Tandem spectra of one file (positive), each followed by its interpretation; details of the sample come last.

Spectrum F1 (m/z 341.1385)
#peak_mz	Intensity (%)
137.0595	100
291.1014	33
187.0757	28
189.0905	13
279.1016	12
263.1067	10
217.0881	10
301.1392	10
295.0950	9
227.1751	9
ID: [M+H-H2O]+ of C20H22O6; a weak lead is pinoresinol, COc1cc(C2OCC3C(c4ccc(O)c(OC)c4)OCC23)ccc1O or something close to it. It comes off at 7.6 min.
Peaks:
137.0595 C8H9O2+
187.0757 C12H11O2+
189.0905 C12H13O2+
263.1067 C18H15O2+ (C2H6O3 lost)
279.1016 C18H15O3+ (C2H6O2 lost)
291.1014 C19H15O3+ (CH6O2 lost)
295.0950 C18H15O4+ (C2H6O lost)
Ranked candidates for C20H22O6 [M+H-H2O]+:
pinoresinol, COc1cc(C2OCC3C(c4ccc(O)c(OC)c4)OCC23)ccc1O (0.38)
COc1cc(C2c3cc(O)c(OC)cc3CC3C(O)OCC23)ccc1O (0.06)
none of these (0.56)

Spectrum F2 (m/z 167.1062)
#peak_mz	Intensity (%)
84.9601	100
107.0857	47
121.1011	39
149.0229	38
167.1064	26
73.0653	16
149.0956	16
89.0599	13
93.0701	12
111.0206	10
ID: Ion C10H15O2+, likely [M+H]+ of C10H14O2; structure open. It comes off at 8.2 min.

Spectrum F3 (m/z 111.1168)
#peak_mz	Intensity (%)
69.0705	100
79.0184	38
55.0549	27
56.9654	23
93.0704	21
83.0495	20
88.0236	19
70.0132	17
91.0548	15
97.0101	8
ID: Ion formula probably C8H15+. A better scan would help confirm this. It comes off at 8.2 min.

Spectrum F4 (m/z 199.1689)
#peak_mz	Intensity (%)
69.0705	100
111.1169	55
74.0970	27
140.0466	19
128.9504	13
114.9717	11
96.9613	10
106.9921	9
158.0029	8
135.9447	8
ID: Ion C12H23O2+, likely [M+H]+ of C12H22O2; structure open. It comes off at 7.7 min.
Peaks:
69.0705 C5H9+
111.1169 C8H15+ (C4H8O2 lost)

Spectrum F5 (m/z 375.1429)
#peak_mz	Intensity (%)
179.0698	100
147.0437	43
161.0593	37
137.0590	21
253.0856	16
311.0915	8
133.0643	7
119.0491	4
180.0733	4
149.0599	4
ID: Ion C20H23O7+, likely [M+H]+ of C20H22O7; structure open. It comes off at 8.0 min.
Peaks:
119.0491 C8H7O+
133.0643 C9H9O+
137.0590 C8H9O2+
147.0437 C9H7O2+
161.0593 C10H9O2+
179.0698 C10H11O3+
253.0856 C16H13O3+
311.0915 C18H15O5+ (C2H8O2 lost)
Ranked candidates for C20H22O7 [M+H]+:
Erythro-Guaiacylglycerol-beta-coniferyl aldehyde ether, COc1cc(C(O)C(CO)Oc2ccc(C=CC=O)cc2OC)ccc1O (0.21)
COc1cc(C(O)C(O)COc2ccc(C=CC=O)cc2OC)ccc1O (0.12)
none of these (0.67)

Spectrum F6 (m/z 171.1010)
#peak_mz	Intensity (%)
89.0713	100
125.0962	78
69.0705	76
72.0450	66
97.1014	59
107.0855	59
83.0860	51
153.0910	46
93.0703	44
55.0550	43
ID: Ion C9H15O3+, likely [M+H]+ of C9H14O3; structure open. A better scan would help confirm this. It comes off at 8.1 min.
Peaks:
55.0550 C4H7+
69.0705 C5H9+
83.0860 C6H11+ (C3H4O3 lost)
93.0703 C7H9+ (C2H6O3 lost)
97.1014 C7H13+ (C2H2O3 lost)
107.0855 C8H11+ (CH2O2 + H2O lost)
125.0962 C8H13O+ (CH2O2 lost)
153.0910 C9H13O2+ (H2O lost)

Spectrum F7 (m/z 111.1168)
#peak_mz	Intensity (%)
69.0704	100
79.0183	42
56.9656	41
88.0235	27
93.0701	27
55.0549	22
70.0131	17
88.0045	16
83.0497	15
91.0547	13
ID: Ion formula probably C8H15+. A better scan would help confirm this. It comes off at 7.7 min.

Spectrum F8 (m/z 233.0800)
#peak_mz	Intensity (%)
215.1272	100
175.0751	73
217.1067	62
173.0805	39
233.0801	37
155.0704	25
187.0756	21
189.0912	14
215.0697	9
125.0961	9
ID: Composition C13H13O4+; not identified further. A better scan would help confirm this. It comes off at 8.1 min.

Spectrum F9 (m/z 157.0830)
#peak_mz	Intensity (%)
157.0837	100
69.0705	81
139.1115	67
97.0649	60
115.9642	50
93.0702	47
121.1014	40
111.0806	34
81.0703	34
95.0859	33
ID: Ion formula probably C6H14NaO3+. A better scan would help confirm this. It comes off at 8.1 min.

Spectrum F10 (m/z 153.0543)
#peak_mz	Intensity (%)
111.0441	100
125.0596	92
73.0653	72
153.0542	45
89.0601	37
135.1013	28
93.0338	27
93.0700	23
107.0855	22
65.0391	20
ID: [M+H]+ of C8H8O3; a weak lead is Vanillin, COc1cc(C=O)ccc1O or something close to it. It comes off at 7.9 min.
Peaks:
65.0391 C5H5+ (C3H4O3 lost)
93.0338 C6H5O+ (C2H4O2 lost)
111.0441 C6H7O2+ (C2H2O lost)
125.0596 C7H9O2+ (CO lost)
153.0542 C8H9O3+ precursor
Ranked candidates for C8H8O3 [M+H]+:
Vanillin, COc1cc(C=O)ccc1O (0.35)
5-methoxy-6-oxocyclohexa-1,3-diene-1-carbaldehyde, COC1C=CC=C(C=O)C1=O (0.07)
none of these (0.58)

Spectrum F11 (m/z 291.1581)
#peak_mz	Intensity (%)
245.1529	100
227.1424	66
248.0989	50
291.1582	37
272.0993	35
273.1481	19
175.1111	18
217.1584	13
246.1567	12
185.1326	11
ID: Ion C17H23O4+, likely [M+H]+ of C17H22O4; structure open. It comes off at 8.2 min.
Peaks:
175.1111 C12H15O+
185.1326 C14H17+
217.1584 C15H21O+ (C2H2O3 lost)
227.1424 C16H19O+ (CH2O2 + H2O lost)
245.1529 C16H21O2+ (CH2O2 lost)
273.1481 C17H21O3+ (H2O lost)
291.1582 C17H23O4+ precursor

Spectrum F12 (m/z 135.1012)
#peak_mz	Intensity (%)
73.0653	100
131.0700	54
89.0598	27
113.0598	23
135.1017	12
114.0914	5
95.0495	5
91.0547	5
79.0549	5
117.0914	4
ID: Likely 2-(2-Ethoxyethoxy)ethanol, CCOCCOCCO (C6H14O3, [M+H]+). A better scan would help confirm this. It comes off at 8.1 min.
Peaks:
73.0653 C4H9O+ (piece *CCOCC)
89.0598 C4H9O2+ (C2H6O lost)
117.0914 C6H13O2+ (H2O lost)
135.1017 C6H15O3+ precursor
Ranked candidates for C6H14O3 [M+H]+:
2-(2-Ethoxyethoxy)ethanol, CCOCCOCCO (0.75)
none of these (0.25)

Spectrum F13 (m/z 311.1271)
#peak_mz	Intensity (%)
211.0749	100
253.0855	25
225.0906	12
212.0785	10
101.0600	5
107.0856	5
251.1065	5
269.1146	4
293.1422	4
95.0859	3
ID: Ion formula probably C19H19O4+. A better scan would help confirm this. It comes off at 8.2 min.
Peaks:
101.0600 C5H9O2+
107.0856 C8H11+
211.0749 C14H11O2+
225.0906 C15H13O2+ (C4H6O2 lost)
251.1065 C17H15O2+ (C2H4O2 lost)
253.0855 C16H13O3+ (C3H6O lost)

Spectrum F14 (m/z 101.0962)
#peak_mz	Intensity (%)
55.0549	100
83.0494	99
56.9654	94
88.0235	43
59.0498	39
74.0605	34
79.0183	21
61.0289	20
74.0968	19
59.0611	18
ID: Ion formula probably C6H13O+. A better scan would help confirm this. Much of the strong signal is not assigned to this ion. It comes off at 7.8 min.

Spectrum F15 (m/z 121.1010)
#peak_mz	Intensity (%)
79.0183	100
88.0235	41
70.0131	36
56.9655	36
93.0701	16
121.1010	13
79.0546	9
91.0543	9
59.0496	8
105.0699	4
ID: Composition C9H13+; not identified further. A better scan would help confirm this. Much of the strong signal is not assigned to this ion. It comes off at 8.0 min.

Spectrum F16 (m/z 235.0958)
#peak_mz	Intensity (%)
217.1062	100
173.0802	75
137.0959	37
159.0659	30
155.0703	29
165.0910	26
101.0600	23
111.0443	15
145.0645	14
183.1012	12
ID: Ion C13H15O4+, likely [M+H]+ of C13H14O4; structure open. It comes off at 7.8 min.

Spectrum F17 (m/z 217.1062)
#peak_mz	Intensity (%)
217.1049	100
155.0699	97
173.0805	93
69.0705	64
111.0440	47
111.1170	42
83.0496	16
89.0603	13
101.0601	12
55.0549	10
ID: Formula candidates: C10H17O5+ 0.85; C9H14N4NaO+ 0.15. If right, neutral C10H16O5, [M+H]+. If C10H17O5+: fragment formulas: 173.0805 C8H13O4+, 155.0699 C8H11O3+, 111.1170 C8H15+, 111.0440 C6H7O2+, 101.0601 C5H9O2+, 89.0603 C4H9O2+, 83.0496 C5H7O+, 69.0705 C5H9+, 55.0549 C4H7+. Precursor loses C6H10O5 to 55.0549. It comes off at 7.8 min.

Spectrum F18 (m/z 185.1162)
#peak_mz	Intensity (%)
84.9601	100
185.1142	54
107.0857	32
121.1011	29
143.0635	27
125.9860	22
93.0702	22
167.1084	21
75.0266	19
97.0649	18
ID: Precursor loses CH2O2 + H2O to 121.1011. By mass alone: 121.1011 C9H13+, 107.0857 C8H11+, 97.0649 C6H9O+, 93.0702 C7H9+. It comes off at 7.8 min.

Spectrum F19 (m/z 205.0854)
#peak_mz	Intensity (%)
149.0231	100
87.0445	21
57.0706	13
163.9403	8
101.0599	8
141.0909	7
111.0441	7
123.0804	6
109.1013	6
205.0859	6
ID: [M+H-H2O]+ of C12H14O4; best candidate, uncertain: Monobutyl phthalate, CCCCOC(=O)c1ccccc1C(=O)O. It comes off at 7.7 min.
Peaks:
57.0706 C4H9+
87.0445 C4H7O2+
101.0599 C5H9O2+
111.0441 C6H7O2+ (C6H6O lost)
123.0804 C8H11O+ (C4H2O2 lost)
149.0231 C8H5O3+ (C4H8 lost)
205.0859 C12H13O3+ precursor
Ranked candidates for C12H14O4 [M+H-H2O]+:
Monobutyl phthalate, CCCCOC(=O)c1ccccc1C(=O)O (0.63)
none of these (0.37)

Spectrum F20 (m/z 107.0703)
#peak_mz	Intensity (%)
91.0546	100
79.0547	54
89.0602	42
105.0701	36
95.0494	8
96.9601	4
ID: Composition C4H11O3+; not identified further. It comes off at 7.8 min.

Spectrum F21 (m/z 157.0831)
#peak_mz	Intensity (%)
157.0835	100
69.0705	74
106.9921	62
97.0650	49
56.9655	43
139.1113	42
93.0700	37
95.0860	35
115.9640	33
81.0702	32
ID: Ion formula probably C6H14NaO3+. A better scan would help confirm this. Much of the strong signal is not assigned to this ion. It comes off at 7.7 min.

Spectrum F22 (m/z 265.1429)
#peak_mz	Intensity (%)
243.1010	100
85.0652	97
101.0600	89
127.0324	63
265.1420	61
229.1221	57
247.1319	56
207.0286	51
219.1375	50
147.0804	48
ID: Composition C15H21O4+; not identified further. It comes off at 8.0 min.
Peaks:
85.0652 C5H9O+
101.0600 C5H9O2+
147.0804 C10H11O+
219.1375 C14H19O2+ (CH2O2 lost)
229.1221 C15H17O2+ (2 H2O lost)
247.1319 C15H19O3+ (H2O lost)
265.1420 C15H21O4+ precursor

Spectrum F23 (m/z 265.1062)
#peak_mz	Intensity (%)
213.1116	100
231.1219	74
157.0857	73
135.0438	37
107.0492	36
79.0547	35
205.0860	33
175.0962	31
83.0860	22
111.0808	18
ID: Composition C14H17O5+; not identified further. A better scan would help confirm this. It comes off at 7.6 min.
Peaks:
79.0547 C6H7+
83.0860 C6H11+
107.0492 C7H7O+
111.0808 C7H11O+
135.0438 C8H7O2+
157.0857 C8H13O3+
205.0860 C12H13O3+ (C2H4O2 lost)
Ranked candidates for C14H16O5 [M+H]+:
COC(=O)C=CC=Cc1cc(OC)c(O)c(OC)c1 (0.11)
none of these (0.89)

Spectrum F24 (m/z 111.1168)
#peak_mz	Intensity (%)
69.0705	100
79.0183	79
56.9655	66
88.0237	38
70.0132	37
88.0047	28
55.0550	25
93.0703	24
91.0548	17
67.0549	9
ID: Composition C8H15+; not identified further. A better scan would help confirm this. Much of the strong signal is not assigned to this ion. It comes off at 7.9 min.

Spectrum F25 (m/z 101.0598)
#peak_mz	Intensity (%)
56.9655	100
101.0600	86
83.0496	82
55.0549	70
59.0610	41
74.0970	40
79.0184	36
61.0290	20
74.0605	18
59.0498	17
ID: Ion C5H9O2+, likely [M+H]+ of C5H8O2; structure open. It comes off at 8.1 min.

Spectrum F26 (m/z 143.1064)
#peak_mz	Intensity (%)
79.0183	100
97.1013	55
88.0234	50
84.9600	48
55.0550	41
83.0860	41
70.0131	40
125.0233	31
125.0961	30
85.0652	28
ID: Ion C8H15O2+, likely [M+H]+ of C8H14O2; structure open. It comes off at 8.1 min.

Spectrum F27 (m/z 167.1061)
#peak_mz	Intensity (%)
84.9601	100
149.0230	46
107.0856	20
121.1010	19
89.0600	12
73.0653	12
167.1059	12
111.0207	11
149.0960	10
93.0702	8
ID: Ion C10H15O2+, likely [M+H]+ of C10H14O2; structure open. Much of the strong signal is not assigned to this ion. It comes off at 7.8 min.

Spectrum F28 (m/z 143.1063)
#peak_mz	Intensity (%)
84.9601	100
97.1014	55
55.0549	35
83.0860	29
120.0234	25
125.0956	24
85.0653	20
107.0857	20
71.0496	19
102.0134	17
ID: Ion C8H15O2+, likely [M+H]+ of C8H14O2; structure open. It comes off at 7.7 min.
Peaks:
55.0549 C4H7+ (C4H8O2 lost)
71.0496 C4H7O+ (C4H8O lost)
83.0860 C6H11+ (C2H4O2 lost)
85.0653 C5H9O+ (C3H6O lost)
97.1014 C7H13+ (CH2O2 lost)
107.0857 C8H11+ (2 H2O lost)
125.0956 C8H13O+ (H2O lost)

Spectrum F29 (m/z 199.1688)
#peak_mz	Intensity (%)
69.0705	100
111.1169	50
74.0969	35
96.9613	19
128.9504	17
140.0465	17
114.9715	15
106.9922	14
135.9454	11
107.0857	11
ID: Ion C12H23O2+, likely [M+H]+ of C12H22O2; structure open. It comes off at 7.8 min.
Peaks:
69.0705 C5H9+
107.0857 C8H11+ (C4H12O2 lost)
111.1169 C8H15+ (C4H8O2 lost)

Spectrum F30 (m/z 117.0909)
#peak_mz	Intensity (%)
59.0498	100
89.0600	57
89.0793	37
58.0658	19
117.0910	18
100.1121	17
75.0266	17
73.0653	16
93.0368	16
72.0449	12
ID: Ion formula probably C6H13O2+. It comes off at 8.2 min.
Peaks:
59.0498 C3H7O+ (C3H6O lost)
73.0653 C4H9O+ (C2H4O lost)
89.0600 C4H9O2+ (C2H4 lost)
117.0910 C6H13O2+ precursor

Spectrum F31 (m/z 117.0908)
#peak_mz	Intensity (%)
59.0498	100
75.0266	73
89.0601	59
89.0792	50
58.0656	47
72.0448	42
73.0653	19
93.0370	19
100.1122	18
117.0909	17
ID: Composition C6H13O2+; not identified further. Much of the strong signal is not assigned to this ion. It comes off at 7.8 min.

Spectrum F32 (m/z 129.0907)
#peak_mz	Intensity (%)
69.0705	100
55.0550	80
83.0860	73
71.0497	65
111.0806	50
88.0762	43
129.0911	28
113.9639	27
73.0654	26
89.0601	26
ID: Precursor loses H2O to 111.0806, CH2O2 to 83.0860, C2H4O2 to 69.0705. By mass alone: 111.0806 C7H11O+, 89.0601 C4H9O2+, 88.0762 C4H10NO+, 83.0860 C6H11+, 73.0654 C4H9O+, 71.0497 C4H7O+, 69.0705 C5H9+, 55.0550 C4H7+. Commonly read as 89.0601 (polyethylene glycol unit), though other structures fit. It comes off at 8.0 min.

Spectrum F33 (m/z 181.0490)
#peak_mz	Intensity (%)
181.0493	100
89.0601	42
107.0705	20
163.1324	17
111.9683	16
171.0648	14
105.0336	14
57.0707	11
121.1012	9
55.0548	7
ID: Ion formula probably C9H9O4+. It comes off at 7.7 min.

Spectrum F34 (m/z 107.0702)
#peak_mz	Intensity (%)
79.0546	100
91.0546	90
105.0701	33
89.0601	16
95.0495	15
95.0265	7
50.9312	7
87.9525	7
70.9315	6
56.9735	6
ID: Composition C4H11O3+; not identified further. Much of the strong signal is not assigned to this ion. It comes off at 7.7 min.

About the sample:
The study covers: Bacteria, Fungi
Instrument: Q Exactive Plus
Setting: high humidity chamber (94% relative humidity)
Material: building material coupon swab
Data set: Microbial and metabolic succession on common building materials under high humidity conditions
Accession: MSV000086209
